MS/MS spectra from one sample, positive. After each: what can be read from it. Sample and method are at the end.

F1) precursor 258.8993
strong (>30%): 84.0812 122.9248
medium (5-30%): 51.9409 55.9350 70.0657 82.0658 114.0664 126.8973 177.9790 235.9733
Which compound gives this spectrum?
Not annotated. RT 82 s. Energy setting: 60.

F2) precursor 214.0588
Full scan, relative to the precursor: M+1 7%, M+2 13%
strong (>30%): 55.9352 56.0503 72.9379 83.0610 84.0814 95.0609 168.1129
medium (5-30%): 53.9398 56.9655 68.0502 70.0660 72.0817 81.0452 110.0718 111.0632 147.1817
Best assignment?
Best ion formula, uncertain: C6H13KN3O3+. RT 93 s. Energy setting: 60.
Peak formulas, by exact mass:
  56.0503: C3H6N+ (loss of C3H7KN2O3)
  68.0502: C4H6N+ (loss of C2H7KN2O3)
  70.0660: C4H8N+ (loss of C2H5KN2O3)
  72.0817: C4H10N+ (loss of C2H3KN2O3)
  81.0452: C4H5N2+ (loss of C2H8KNO3)
  83.0610: C4H7N2+ (loss of C2H6KNO3)
  84.0814: C5H10N+ (loss of CH3KN2O3)
  95.0609: C5H7N2+ (loss of CH6KNO3)
  110.0718: C5H8N3+ (loss of CH5KO3)
Ranked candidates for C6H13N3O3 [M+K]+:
  Citrulline, NC(=O)NCCCC(N)C(=O)O: 0.41
  other: 0.59

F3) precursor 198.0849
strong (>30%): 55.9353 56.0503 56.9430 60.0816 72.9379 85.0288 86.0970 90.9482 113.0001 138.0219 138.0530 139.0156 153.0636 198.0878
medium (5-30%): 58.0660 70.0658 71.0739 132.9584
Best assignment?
Mass differences fit CH3NO to 153.0636. Small ions: 85.0288 C4H5O2+, 70.0658 C4H8N+. Possible markers: 85.0288 (the acylcarnitine marker), 70.0658 (proline immonium). The spectrum may be mixed. RT 95 s. Energy setting: 60.

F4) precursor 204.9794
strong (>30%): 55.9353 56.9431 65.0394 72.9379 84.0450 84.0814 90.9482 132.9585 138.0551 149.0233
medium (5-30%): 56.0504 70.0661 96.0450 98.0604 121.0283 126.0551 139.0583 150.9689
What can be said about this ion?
Probably not a sample metabolite as such: iron adduct ion, FeC5H9O5+. The spectrum may be mixed. RT 99 s. Energy setting: 60.

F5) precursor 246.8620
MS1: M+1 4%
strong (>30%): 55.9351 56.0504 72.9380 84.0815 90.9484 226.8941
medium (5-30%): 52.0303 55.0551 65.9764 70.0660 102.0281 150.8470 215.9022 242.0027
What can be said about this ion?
Reads as inorganic or metal-containing ion. A better scan would help confirm this. RT 133 s. Energy setting: 60.

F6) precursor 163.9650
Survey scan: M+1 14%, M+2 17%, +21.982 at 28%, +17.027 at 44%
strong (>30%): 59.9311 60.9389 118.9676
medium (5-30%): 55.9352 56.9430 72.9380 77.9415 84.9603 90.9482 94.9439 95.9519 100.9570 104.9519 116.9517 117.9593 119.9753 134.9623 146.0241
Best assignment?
Reads as inorganic or metal-containing ion. RT 137 s. Energy setting: 60.

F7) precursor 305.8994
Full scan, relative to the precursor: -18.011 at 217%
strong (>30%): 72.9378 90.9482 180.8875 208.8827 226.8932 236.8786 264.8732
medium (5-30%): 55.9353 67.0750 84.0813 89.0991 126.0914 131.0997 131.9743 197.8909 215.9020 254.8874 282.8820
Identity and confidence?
Reads as inorganic or metal-containing ion. RT 139 s. Energy setting: 60.

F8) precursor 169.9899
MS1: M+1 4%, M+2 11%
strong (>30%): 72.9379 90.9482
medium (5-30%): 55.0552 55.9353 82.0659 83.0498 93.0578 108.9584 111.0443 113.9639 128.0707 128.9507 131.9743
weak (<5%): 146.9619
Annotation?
No confident match or formula. RT 145 s. Energy setting: 60.

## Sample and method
Source: Rattus norvegicus
Instrument: Thermo Q Exactive Orbitrap
Time: 2 weeks
Health: CCl4-induced liver fibrosis
Material: feces
Dose: 100 mg/kg body weight
Sample metadata: concentration: 100 mg/kg (body weight); treatment: 40% CCl4 + corn oil(Two times each week)
Data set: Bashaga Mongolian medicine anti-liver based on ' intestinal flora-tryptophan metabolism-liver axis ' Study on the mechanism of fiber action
